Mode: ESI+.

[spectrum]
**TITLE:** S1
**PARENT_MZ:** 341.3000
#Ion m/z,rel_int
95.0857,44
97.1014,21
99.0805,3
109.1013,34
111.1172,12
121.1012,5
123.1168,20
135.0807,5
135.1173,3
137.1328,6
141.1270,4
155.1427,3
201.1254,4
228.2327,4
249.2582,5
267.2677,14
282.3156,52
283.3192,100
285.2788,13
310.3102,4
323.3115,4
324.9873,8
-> Small ions: 137.1328 C10H17+, 123.1168 C9H15+, 111.1172 C8H15+, 109.1013 C8H13+, 97.1014 C7H13+, 95.0857 C7H11+. No formula scored well. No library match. RT = 31.1 min

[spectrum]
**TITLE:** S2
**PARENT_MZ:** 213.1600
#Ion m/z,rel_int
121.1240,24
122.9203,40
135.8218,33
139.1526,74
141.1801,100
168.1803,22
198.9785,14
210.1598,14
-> Ion formula C11H21N2O2+; adduct and structure open. A better scan would help confirm this. Much of the strong signal is not assigned to this ion. RT = 31.1 min

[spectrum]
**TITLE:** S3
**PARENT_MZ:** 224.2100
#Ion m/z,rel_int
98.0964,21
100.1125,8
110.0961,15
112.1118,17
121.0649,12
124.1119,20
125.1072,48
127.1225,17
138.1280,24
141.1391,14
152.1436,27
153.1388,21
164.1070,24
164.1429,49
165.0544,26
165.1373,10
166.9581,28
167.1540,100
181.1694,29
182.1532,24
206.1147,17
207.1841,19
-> C13H26N3+; most likely C13H25N3 as [M+H]+. No structure assigned. RT = 31.1 min.
Ranked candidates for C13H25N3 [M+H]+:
  CC(C)C1N2CC3(C)CN1CC(C)(C2)C3N: 11%
  none of these: 89%
Peak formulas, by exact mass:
  207.1841 = C13H23N2+ (NH3 lost)
  181.1694 = C11H21N2+ (C2H5N lost)
  167.1540 = C10H19N2+ (C3H7N lost)
  165.1373 = C10H17N2+ (C3H9N lost)
  164.1429 = C11H18N+ (C2H8N2 lost)
  153.1388 = C9H17N2+ (C4H9N lost)
  152.1436 = C10H18N+ (C3H8N2 lost)
  141.1391 = C8H17N2+ (C5H9N lost)
  138.1280 = C9H16N+ (C4H10N2 lost)
  127.1225 = C7H15N2+ (C6H11N lost)
  125.1072 = C7H13N2+ (C6H13N lost)
  124.1119 = C8H14N+ (C5H12N2 lost)
  112.1118 = C7H14N+ (C6H12N2 lost)
  110.0961 = C7H12N+ (C6H14N2 lost)
  100.1125 = C6H14N+ (C7H12N2 lost)
  98.0964 = C6H12N+ (C7H14N2 lost)

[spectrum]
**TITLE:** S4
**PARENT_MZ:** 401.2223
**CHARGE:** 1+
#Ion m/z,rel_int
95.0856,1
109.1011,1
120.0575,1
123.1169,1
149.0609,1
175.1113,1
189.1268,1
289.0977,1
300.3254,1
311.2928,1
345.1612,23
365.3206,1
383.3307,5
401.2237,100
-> Precursor loses C4H8 to 345.1612. Tentative formulas, best first: C26H29N2O2+, score 0.12. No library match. RT = 31.2 min

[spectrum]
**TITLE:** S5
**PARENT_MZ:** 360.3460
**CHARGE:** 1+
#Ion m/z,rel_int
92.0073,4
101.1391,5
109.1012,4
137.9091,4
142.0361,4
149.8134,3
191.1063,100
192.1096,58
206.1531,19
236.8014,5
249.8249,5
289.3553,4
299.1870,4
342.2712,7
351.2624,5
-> Ion formula probably C21H46NO3+. A better scan would help confirm this. RT = 31.2 min

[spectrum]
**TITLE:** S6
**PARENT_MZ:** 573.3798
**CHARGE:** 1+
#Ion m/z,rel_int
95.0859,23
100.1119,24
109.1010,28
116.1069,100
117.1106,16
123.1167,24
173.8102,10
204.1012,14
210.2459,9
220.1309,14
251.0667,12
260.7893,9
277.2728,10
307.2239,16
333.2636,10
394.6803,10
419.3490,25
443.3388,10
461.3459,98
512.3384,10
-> Small ions: 123.1167 C9H15+, 109.1010 C8H13+, 100.1119 C6H14N+, 95.0859 C7H11+. No formula scored well. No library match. RT = 31.3 min

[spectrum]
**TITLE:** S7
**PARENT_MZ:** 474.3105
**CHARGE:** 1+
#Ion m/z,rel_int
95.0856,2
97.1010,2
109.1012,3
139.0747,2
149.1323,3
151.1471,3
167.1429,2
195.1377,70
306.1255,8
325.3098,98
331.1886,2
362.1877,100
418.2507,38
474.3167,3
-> Precursor loses C4H8 to 418.2507. Tentative formulas, best first: C28H45NO3P+, score 0.09. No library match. RT = 31.3 min

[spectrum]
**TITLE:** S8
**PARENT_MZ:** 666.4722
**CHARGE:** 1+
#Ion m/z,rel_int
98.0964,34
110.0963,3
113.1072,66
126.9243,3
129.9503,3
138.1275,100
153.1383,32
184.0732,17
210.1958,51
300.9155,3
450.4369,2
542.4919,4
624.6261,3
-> Small ions: 153.1383 C9H17N2+, 138.1275 C9H16N+, 113.1072 C6H13N2+, 98.0964 C6H12N+. No formula scored well. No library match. RT = 31.4 min

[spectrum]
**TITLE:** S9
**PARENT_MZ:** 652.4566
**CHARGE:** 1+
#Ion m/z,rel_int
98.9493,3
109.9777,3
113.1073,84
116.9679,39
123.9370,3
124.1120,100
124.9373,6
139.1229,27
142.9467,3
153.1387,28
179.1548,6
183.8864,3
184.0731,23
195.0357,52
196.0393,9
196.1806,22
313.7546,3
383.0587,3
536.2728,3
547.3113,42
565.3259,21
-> Small ions: 153.1387 C9H17N2+, 139.1229 C8H15N2+, 124.1120 C8H14N+, 113.1073 C6H13N2+. No formula scored well. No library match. RT = 31.5 min

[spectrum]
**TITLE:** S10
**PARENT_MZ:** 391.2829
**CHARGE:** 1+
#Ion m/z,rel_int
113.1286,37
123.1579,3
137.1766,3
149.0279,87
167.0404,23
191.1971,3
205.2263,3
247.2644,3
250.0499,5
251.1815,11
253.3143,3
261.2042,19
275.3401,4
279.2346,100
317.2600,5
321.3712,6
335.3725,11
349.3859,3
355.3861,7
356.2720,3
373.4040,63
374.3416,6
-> Ion formula probably C24H39O4+. RT = 31.6 min

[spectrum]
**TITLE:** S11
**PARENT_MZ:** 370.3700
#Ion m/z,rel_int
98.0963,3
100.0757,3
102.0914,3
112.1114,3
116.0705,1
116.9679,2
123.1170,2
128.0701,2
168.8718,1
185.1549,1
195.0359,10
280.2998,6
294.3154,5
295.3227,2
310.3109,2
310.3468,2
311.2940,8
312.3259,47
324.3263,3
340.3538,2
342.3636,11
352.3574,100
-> C23H48NO2+; most likely C23H47NO2 as [M+H]+. No structure assigned. RT = 31.8 min.
Peak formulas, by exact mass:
  352.3574 = C23H46NO+ (H2O lost)
  312.3259 = C20H42NO+ (C3H6O lost)
  311.2940 = C20H39O2+ (C3H9N lost)
  294.3154 = C20H40N+ (C3H8O2 lost)
  280.2998 = C19H38N+ (C4H10O2 lost)

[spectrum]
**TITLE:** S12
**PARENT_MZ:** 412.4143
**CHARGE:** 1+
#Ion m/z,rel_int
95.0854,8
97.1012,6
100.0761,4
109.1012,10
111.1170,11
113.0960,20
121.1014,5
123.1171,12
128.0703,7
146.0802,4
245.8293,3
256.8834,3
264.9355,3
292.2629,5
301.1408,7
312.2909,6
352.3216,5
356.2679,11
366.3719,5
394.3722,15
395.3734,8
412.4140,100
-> Ion formula probably C26H54NO2+. A better scan would help confirm this. RT = 32.0 min.
Peak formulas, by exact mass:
  412.4140 = precursor
  366.3719 = C24H48NO+ (C2H6O lost)
  312.2909 = C19H38NO2+ (C7H16 lost)
  123.1171 = C9H15+
  121.1014 = C9H13+
  113.0960 = C7H13O+
  111.1170 = C8H15+
  109.1012 = C8H13+
  100.0761 = C5H10NO+
  97.1012 = C7H13+
  95.0854 = C7H11+

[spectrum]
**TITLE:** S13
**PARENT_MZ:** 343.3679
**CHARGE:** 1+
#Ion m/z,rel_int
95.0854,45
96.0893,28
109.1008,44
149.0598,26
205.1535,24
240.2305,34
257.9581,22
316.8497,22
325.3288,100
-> Small ions: 109.1008 C8H13+, 95.0854 C7H11+. No formula scored well. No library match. RT = 32.0 min

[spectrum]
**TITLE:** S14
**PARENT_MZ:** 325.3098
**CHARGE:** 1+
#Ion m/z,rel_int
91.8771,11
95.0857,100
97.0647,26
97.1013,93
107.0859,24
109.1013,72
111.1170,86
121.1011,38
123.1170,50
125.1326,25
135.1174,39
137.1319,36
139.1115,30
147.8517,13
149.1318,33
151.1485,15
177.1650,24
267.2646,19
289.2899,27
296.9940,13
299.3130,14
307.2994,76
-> C21H41O2+; most likely C21H40O2 as [M+H]+. No structure assigned. RT = 32.1 min.
Peak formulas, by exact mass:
  307.2994 = C21H39O+ (H2O lost)
  289.2899 = C21H37+ (2 H2O lost)
  177.1650 = C13H21+ (C8H20O2 lost)
  151.1485 = C11H19+ (C10H22O2 lost)
  149.1318 = C11H17+ (C10H24O2 lost)
  139.1115 = C9H15O+ (C12H26O lost)
  137.1319 = C10H17+ (C11H24O2 lost)
  135.1174 = C10H15+ (C11H26O2 lost)
  125.1326 = C9H17+
  123.1170 = C9H15+
  121.1011 = C9H13+
  111.1170 = C8H15+
  109.1013 = C8H13+
  107.0859 = C8H11+
  97.1013 = C7H13+
  97.0647 = C6H9O+
  95.0857 = C7H11+

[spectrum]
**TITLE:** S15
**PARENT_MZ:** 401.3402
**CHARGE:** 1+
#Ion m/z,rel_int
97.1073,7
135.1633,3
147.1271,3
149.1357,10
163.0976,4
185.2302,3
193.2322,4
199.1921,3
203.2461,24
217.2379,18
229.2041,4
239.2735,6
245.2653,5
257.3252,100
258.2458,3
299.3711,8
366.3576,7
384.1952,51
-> Ion formula C27H45O2+; adduct and structure open. A better scan would help confirm this. Much of the strong signal is not assigned to this ion. RT = 32.3 min

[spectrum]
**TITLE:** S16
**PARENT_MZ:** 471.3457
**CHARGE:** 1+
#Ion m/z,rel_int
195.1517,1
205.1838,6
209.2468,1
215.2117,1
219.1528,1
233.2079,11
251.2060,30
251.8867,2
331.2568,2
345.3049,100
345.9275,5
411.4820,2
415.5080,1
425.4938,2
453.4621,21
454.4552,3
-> Ion formula probably C30H47O4+. A better scan would help confirm this. Much of the strong signal is not assigned to this ion. RT = 32.5 min

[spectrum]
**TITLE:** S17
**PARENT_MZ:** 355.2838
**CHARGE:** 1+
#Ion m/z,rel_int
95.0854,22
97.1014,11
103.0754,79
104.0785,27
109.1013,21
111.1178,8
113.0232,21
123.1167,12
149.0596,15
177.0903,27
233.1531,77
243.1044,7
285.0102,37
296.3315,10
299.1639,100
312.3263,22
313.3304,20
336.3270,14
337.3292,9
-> Small ions: 123.1167 C9H15+, 113.0232 C5H5O3+, 111.1178 C8H15+, 109.1013 C8H13+, 97.1014 C7H13+, 95.0854 C7H11+. No formula scored well. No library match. RT = 32.5 min

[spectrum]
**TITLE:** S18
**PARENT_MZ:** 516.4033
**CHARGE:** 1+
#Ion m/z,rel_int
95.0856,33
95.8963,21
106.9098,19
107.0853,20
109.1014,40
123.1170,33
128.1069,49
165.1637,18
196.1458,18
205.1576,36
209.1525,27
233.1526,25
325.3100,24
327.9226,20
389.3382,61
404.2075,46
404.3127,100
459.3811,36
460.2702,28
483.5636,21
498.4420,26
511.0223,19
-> Ion formula probably C32H54NO4+. RT = 32.5 min.
Peak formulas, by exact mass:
  459.3811 = C30H51O3+ (C2H3NO lost)
  404.3127 = C25H42NO3+ (C7H12O lost)
  389.3382 = C26H45O2+ (C6H9NO2 lost)
  325.3100 = C21H41O2+ (C11H13NO2 lost)
  233.1526 = C15H21O2+
  209.1525 = C13H21O2+
  205.1576 = C14H21O+
  165.1637 = C12H21+
  128.1069 = C7H14NO+
  123.1170 = C9H15+
  109.1014 = C8H13+
  107.0853 = C8H11+
  95.0856 = C7H11+

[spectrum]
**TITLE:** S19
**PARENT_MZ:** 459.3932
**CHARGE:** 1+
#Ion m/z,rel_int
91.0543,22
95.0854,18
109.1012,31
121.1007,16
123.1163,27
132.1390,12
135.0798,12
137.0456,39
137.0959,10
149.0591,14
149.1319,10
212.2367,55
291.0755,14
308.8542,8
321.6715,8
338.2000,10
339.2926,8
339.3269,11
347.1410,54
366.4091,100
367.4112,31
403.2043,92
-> Small ions: 132.1390 C7H18NO+, 123.1163 C9H15+, 121.1007 C9H13+, 109.1012 C8H13+, 95.0854 C7H11+, 91.0543 C7H7+. No formula scored well. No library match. RT = 32.6 min

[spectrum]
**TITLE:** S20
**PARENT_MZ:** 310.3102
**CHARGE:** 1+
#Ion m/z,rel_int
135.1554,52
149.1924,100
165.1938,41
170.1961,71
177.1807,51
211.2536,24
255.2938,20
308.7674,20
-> Ion formula probably C20H40NO+. A better scan would help confirm this. Much of the strong signal is not assigned to this ion. RT = 32.8 min

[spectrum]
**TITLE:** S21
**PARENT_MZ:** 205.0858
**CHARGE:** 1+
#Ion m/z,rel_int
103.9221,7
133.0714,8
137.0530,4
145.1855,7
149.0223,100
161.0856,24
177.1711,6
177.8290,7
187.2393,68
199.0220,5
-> Ion formula probably C12H13O3+. RT = 33.0 min.
Peak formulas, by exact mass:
  149.0223 = C8H5O3+ (C4H8 lost)

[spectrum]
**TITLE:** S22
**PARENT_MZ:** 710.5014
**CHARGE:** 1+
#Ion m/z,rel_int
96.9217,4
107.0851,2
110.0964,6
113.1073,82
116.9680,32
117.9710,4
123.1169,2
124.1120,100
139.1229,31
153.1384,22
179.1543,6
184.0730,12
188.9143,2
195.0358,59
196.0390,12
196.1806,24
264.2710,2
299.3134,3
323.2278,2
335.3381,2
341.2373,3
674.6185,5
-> Small ions: 153.1384 C9H17N2+, 139.1229 C8H15N2+, 124.1120 C8H14N+, 113.1073 C6H13N2+, 110.0964 C7H12N+. No formula scored well. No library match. RT = 33.3 min

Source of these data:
Species: Homo sapiens
Mass spectrometer: LTQ Orbitrap Velos
Treatment: mock infection
Method: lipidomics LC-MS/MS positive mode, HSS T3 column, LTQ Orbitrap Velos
Material: primary human airway epithelial cells
Time: 48 h
Study: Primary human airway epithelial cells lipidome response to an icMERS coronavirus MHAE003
